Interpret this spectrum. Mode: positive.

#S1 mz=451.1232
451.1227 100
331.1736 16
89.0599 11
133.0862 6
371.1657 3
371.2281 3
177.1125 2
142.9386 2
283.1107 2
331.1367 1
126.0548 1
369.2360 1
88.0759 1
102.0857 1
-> Precursor loses SO3 to 371.1657. By mass alone: 126.0548 C6H8NO2+, 89.0599 C4H9O2+, 88.0759 C4H10NO+. No formula scored well. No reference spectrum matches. RT 0.7 min.

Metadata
Source given for the study: environmental samples
MS platform: Q Exactive
Preparation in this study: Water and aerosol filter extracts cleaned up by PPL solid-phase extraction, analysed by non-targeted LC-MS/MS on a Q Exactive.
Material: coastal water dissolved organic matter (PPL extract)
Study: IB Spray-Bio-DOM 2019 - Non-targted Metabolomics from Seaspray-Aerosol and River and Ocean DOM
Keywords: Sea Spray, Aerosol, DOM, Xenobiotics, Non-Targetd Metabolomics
